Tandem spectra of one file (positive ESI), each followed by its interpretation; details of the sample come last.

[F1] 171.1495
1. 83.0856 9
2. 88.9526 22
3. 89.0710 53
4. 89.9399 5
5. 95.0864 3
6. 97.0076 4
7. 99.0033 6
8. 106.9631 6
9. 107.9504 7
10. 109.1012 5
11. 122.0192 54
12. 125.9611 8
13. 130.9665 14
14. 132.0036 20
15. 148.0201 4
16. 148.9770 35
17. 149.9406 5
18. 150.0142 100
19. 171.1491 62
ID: Best ion formula, uncertain: C9H19N2O+. The call may need more than this one scan. Some main peaks are unassigned, so the spectrum may be mixed. Retention 3.1 min.

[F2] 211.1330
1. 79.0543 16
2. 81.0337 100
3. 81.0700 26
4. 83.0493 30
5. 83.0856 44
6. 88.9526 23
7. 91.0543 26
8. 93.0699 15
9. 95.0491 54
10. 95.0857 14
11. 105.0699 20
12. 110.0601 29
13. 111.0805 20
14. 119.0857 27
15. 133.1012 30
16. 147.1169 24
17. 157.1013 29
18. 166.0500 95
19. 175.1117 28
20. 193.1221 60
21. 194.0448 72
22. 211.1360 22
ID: Tentatively 2-furan-octanoic acid, O=C(O)CCCCCCCc1ccco1 (C12H18O3, [M+H]+). Retention 3.1 min.
Possible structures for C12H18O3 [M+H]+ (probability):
2-furan-octanoic acid, O=C(O)CCCCCCCc1ccco1 (52%)
none of these (48%)
Peaks:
79.0543 C6H7+ (C6H12O3 lost)
81.0337 C5H5O+ (C7H14O2 lost)
81.0700 C6H9+ (C6H10O3 lost)
83.0493 C5H7O+ (C7H12O2 lost)
83.0856 C6H11+ (C6H8O3 lost)
91.0543 C7H7+ (C5H12O3 lost)
93.0699 C7H9+ (C5H10O3 lost)
95.0491 C6H7O+ (C6H12O2 lost)
95.0857 C7H11+ (C5H8O3 lost)
105.0699 C8H9+ (C4H10O3 lost)
111.0805 C7H11O+ (C5H8O2 lost)
119.0857 C9H11+ (C3H8O3 lost)
133.1012 C10H13+ (C2H6O3 lost)
147.1169 C11H15+ (CH2O2 + H2O lost)
157.1013 C12H13+ (3 H2O lost)
175.1117 C12H15O+ (2 H2O lost)
193.1221 C12H17O2+ (H2O lost)

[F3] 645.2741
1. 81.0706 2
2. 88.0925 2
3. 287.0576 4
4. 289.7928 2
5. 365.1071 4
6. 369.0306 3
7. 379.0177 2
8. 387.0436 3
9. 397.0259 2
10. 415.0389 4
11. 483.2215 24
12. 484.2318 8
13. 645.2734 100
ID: Precursor loses C6H10O5 to 483.2215. Small ions: 81.0706 C6H9+. No confident formula. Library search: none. Retention 3.1 min.

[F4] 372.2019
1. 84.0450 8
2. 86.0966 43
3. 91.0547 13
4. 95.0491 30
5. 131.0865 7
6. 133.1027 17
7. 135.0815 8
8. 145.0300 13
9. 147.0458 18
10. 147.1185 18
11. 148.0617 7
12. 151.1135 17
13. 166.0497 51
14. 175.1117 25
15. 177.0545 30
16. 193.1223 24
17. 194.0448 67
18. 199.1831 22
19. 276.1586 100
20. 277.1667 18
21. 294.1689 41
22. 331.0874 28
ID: Best ion formula, uncertain: C18H30NO7+. This scan alone may not settle the call. Retention 3.1 min.
Peaks:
84.0450 C4H6NO+
86.0966 C5H12N+
91.0547 C7H7+
95.0491 C6H7O+
131.0865 C10H11+
135.0815 C9H11O+
166.0497 C8H8NO3+
175.1117 C12H15O+ (C6H15NO6 lost)
177.0545 C10H9O3+ (C8H21NO4 lost)
193.1223 C12H17O2+ (C6H13NO5 lost)
194.0448 C9H8NO4+ (C9H22O3 lost)
276.1586 C16H22NO3+ (C2H8O4 lost)
277.1667 C16H23NO3+•
294.1689 C16H24NO4+ (C2H6O3 lost)

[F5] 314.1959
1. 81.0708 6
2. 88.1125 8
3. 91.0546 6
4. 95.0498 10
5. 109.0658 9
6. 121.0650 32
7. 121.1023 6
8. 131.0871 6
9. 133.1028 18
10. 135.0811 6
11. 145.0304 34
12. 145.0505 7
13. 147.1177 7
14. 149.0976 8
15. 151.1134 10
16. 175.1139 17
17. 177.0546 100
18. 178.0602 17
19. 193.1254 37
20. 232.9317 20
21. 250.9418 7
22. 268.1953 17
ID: Best ion formula, uncertain: C16H28NO5+. This scan alone may not settle the call. Some main peaks are unassigned, so the spectrum may be mixed. Retention 3.1 min.

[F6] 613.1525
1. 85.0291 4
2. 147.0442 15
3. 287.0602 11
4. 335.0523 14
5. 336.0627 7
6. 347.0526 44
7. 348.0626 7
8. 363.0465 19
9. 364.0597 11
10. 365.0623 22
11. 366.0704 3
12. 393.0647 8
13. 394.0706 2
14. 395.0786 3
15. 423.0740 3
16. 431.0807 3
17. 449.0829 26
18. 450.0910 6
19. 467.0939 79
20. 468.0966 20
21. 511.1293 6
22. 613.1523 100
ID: C28H30NaO14+; most likely C28H30O14 as [M+Na]+. No structure assigned. Retention 3.1 min.
Peaks:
85.0291 C4H5O2+
147.0442 C9H7O2+
287.0602 C8H15O11+
335.0523 C17H12NaO6+
347.0526 C18H12NaO6+
363.0465 C18H12NaO7+
364.0597 C20H12O7+•
365.0623 C18H14NaO7+
449.0829 C22H18NaO9+ (C6H12O5 lost)
467.0939 C22H20NaO10+ (C6H10O4 lost)
613.1523 precursor

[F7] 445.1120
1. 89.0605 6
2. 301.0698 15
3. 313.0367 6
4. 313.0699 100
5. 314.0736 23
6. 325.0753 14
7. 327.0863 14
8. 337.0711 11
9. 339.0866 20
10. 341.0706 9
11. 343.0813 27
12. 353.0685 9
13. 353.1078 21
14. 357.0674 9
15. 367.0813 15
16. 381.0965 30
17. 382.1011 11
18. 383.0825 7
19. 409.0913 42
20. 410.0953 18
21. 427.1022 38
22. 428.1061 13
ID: C22H21O10+; most likely C22H20O10 as [M+H]+. No structure assigned. Class: Flavonoids. Retention 3.1 min.
Peaks:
89.0605 C4H9O2+
301.0698 C16H13O6+ (C6H8O4 lost)
313.0699 C17H13O6+ (C5H8O4 lost)
327.0863 C18H15O6+ (C4H6O4 lost)
337.0711 C19H13O6+ (C3H8O4 lost)
339.0866 C19H15O6+ (C3H6O4 lost)
343.0813 C18H15O7+ (C4H6O3 lost)
367.0813 C20H15O7+ (C2H6O3 lost)
381.0965 C21H17O7+ (CH2O2 + H2O lost)
409.0913 C22H17O8+ (2 H2O lost)
427.1022 C22H19O9+ (H2O lost)

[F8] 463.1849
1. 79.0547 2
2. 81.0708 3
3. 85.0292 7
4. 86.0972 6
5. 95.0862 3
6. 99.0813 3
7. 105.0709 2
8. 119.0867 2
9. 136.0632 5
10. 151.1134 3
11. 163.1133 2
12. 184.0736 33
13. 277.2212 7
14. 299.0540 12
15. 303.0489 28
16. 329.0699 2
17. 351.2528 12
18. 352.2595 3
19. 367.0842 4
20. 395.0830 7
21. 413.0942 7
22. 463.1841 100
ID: Small ions: 99.0813 C6H11O+, 95.0862 C7H11+, 86.0972 C5H12N+, 85.0292 C4H5O2+, 79.0547 C6H7+. No confident formula. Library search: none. Retention 3.2 min.

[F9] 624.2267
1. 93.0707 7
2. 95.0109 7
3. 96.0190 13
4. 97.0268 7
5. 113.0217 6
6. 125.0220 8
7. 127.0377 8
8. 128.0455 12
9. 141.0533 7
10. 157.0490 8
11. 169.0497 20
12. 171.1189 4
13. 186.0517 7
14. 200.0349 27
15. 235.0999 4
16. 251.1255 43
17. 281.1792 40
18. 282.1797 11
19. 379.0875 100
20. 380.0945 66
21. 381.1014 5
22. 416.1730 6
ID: Small ions: 96.0190 C3H2N3O+, 93.0707 C7H9+. No confident formula. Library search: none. Retention 3.2 min.

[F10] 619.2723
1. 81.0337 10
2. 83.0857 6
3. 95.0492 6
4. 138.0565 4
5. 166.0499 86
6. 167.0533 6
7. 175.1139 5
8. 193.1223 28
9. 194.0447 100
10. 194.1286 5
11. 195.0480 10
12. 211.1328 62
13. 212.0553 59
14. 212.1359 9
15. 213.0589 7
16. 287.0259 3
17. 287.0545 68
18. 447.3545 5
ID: Small ions: 95.0492 C6H7O+, 83.0857 C6H11+, 81.0337 C5H5O+. No confident formula. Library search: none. Retention 3.2 min.

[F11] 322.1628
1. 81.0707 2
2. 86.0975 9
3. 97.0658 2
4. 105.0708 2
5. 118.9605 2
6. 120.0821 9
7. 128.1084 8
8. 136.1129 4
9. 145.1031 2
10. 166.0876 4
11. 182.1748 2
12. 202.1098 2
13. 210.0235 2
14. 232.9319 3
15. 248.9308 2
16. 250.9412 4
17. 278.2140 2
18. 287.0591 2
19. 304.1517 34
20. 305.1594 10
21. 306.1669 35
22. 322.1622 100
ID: Best ion formula, uncertain: C15H25NNaO5+. Retention 3.2 min.

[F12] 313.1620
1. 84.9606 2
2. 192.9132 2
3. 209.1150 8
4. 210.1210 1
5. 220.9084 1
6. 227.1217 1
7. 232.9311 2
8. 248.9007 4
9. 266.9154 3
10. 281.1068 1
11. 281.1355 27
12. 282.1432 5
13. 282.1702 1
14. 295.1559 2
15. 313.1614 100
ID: C14H26NaO6+; most likely C14H26O6 as [M+Na]+. No structure assigned. Retention 3.2 min.
Peaks:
209.1150 C10H18NaO3+ (C4H8O3 lost)
281.1355 C13H22NaO5+ (CH4O lost)
313.1614 precursor

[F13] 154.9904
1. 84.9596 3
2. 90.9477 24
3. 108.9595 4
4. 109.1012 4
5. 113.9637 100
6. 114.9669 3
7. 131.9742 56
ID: Likely inorganic or metal-containing ion. Retention 3.2 min.

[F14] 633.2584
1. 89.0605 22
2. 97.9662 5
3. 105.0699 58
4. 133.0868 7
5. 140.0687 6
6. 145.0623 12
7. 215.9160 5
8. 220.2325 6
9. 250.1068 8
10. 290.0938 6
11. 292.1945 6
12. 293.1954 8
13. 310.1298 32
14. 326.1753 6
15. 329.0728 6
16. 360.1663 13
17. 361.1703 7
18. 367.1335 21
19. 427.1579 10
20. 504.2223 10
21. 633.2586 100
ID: Small ions: 105.0699 C8H9+, 89.0605 C4H9O2+. Commonly read as 89.0605 (polyethylene glycol unit), though other structures fit. No confident formula. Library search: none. Retention 3.2 min.

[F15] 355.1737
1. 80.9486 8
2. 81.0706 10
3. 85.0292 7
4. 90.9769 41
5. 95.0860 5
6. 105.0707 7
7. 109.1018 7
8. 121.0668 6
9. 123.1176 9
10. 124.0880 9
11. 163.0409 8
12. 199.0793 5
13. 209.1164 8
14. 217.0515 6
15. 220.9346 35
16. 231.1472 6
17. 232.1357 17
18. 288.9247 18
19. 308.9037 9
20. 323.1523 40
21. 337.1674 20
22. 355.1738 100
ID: Precursor loses C6H10O4 to 209.1164. Small ions: 123.1176 C9H15+, 109.1018 C8H13+, 105.0707 C8H9+, 95.0860 C7H11+, 85.0292 C4H5O2+, 81.0706 C6H9+. No confident formula. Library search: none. Retention 3.3 min.

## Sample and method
Organism: Zea mays with Bacillus subtilis
Acquired on: Q-Exactive
Preparation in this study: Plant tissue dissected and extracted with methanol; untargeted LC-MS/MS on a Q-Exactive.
Extract: methanol
Treatment: Bacillus subtilis inoculation
Material: corn plant tissue
Title: Corn-Bacillus Interaction V
Keywords: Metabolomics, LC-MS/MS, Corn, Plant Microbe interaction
